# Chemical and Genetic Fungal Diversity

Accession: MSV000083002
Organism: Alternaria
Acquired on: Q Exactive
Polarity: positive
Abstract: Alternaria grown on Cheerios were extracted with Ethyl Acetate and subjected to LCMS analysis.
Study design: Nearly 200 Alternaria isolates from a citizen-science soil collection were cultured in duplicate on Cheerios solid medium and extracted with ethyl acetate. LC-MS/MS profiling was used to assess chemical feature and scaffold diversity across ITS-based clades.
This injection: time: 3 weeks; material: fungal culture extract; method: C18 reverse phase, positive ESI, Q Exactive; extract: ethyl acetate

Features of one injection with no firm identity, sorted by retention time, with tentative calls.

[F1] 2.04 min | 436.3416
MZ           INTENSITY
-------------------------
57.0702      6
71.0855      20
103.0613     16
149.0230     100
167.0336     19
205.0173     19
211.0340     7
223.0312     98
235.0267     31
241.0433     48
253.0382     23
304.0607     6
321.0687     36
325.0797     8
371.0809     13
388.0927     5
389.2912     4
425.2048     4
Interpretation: Tentatively Diisononyl phthalate, CC(C)CCCCCCOC(=O)c1ccccc1C(=O)OCCCCCCC(C)C or a related isomer (C26H42O4, [M+NH4]+). Some main peaks are unassigned, so the spectrum may be mixed.

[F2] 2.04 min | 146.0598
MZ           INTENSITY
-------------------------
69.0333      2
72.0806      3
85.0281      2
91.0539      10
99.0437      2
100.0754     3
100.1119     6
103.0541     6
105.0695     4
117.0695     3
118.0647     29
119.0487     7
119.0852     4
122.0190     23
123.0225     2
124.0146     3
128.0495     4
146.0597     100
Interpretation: Ion formula probably C9H8NO+.
Annotated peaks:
146.0597: C9H8NO+ (precursor)
128.0495: C9H6N+ loss of H2O
119.0487: C8H7O+ loss of HCN
118.0647: C8H8N+ loss of CO
103.0541: C8H7+ loss of HNCO
91.0539: C7H7+ loss of C2HNO
69.0333: C4H5O+ loss of C5H3N

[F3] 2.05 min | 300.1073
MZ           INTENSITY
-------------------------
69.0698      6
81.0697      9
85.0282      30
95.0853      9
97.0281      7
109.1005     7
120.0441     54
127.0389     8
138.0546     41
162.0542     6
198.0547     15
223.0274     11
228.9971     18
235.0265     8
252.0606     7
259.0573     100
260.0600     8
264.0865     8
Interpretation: C13H18NO7+; most likely C13H17NO7 as [M+H]+. No structure assigned.
Annotated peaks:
264.0865: C13H14NO5+ loss of 2 H2O
198.0547: C12H8NO2+
162.0542: C9H8NO2+
138.0546: C7H8NO2+
127.0389: C6H7O3+
120.0441: C7H6NO+
109.1005: C8H13+
97.0281: C5H5O2+
95.0853: C7H11+
85.0282: C4H5O2+
81.0697: C6H9+
69.0698: C5H9+
Candidates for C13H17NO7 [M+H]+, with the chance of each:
O=C(O)c1ccccc1NC1OC(CO)C(O)C(O)C1O 13%
anthraniloyl-O-glucose, Nc1ccccc1C(=O)OC1OC(CO)C(O)C(O)C1O 13%
not listed 74%

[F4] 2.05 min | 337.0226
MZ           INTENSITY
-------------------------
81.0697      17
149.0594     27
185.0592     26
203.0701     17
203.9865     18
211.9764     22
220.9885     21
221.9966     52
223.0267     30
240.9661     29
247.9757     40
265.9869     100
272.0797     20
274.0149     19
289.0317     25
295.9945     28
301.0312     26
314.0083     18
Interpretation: Likely iron adduct ion: FeC13H15NO6+. A better scan would help confirm this.

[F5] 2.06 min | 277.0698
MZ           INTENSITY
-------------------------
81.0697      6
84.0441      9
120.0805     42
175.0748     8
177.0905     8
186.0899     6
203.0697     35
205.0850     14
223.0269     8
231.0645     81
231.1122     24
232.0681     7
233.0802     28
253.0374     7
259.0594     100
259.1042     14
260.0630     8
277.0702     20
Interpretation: Losses from the precursor: H2O to 259.0594, CO2 to 233.0802, CH2O2 to 231.0645, C2H2O3 to 203.0697. Fragments with one fitting formula: 84.0441 C4H6NO+, 81.0697 C6H9+.

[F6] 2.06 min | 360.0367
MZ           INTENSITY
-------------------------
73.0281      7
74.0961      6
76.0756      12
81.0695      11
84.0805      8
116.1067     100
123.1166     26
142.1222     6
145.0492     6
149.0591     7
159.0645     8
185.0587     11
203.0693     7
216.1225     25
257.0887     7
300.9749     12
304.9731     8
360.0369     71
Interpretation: Fragments with one fitting formula: 145.0492 C6H9O4+, 142.1222 C8H16NO+, 123.1166 C9H15+, 116.1067 C6H14NO+, 84.0805 C5H10N+, 81.0695 C6H9+, 76.0756 C3H10NO+, 74.0961 C4H12N+, 73.0281 C3H5O2+. Candidate ion formulas, none certain: C12H17ClNNaO6P+ (79% of fragment height).

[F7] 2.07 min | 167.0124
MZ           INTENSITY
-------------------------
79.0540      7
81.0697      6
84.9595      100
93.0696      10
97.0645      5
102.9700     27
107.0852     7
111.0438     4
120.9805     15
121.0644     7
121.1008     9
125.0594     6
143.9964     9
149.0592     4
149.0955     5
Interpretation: Reads as inorganic or metal-containing ion. A better scan would help confirm this.

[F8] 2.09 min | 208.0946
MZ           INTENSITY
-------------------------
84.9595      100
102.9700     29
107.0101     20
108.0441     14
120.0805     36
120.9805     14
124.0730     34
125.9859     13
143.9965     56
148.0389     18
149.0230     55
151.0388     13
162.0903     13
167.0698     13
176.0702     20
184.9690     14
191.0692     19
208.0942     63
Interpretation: Composition C9H15NNaO3+; not identified further. This ion alone may not settle the call.

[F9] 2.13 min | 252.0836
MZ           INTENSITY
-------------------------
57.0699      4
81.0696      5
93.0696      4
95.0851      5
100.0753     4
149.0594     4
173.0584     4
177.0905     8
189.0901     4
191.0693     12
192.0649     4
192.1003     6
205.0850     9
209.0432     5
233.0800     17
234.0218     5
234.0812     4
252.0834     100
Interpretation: Ion formula probably C10H15NNaO5+. This ion alone may not settle the call.

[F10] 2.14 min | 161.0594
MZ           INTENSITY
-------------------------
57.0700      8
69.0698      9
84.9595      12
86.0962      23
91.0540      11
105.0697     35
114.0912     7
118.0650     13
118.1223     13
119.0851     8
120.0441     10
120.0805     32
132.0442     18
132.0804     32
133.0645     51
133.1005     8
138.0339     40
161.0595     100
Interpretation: Losses from the precursor: CO to 133.0645. Fragments with one fitting formula: 114.0912 C6H12NO+, 105.0697 C8H9+, 91.0540 C7H7+, 86.0962 C5H12N+, 57.0700 C4H9+. Commonly read as 91.0540 (benzyl or tropylium), 86.0962 (leucine or isoleucine immonium), though other structures fit.

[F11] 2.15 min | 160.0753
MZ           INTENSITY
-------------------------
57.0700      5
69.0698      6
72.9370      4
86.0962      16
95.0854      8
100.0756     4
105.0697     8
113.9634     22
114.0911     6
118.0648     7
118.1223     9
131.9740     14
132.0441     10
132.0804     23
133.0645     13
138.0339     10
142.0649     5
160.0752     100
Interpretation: C10H10NO+; most likely C10H9NO as [M+H]+. No structure assigned.

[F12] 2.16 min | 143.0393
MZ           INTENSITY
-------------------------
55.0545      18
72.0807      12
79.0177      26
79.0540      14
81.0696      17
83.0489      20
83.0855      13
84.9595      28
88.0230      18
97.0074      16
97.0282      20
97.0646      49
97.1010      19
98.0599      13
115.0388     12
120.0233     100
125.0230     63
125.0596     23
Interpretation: Fragments with one fitting formula: 98.0599 C5H8NO+, 97.0646 C6H9O+, 83.0489 C5H7O+, 81.0696 C6H9+, 79.0540 C6H7+.

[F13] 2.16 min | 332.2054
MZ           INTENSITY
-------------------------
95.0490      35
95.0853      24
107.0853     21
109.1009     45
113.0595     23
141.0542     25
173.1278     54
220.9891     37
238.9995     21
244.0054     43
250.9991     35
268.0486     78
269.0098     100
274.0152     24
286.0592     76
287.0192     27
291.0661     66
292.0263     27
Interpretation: Ion formula probably C16H30NO6+. A better scan would help confirm this. Some main peaks are unassigned, so the spectrum may be mixed.

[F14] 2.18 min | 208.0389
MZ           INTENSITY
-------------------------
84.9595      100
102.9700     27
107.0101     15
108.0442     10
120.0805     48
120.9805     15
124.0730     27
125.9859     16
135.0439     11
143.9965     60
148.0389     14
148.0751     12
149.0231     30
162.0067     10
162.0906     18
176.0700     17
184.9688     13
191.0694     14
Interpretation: Reads as inorganic or metal-containing ion. A better scan would help confirm this.

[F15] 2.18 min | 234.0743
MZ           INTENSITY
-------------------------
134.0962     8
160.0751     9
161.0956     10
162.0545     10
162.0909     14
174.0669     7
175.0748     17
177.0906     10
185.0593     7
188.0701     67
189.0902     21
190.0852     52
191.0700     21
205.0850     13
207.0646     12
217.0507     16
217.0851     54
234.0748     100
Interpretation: Losses from the precursor: HCN to 207.0646, CO2 to 190.0852, CH2O2 to 188.0701, C2H2O3 to 160.0751. Fragments with one fitting formula: 134.0962 C9H12N+.
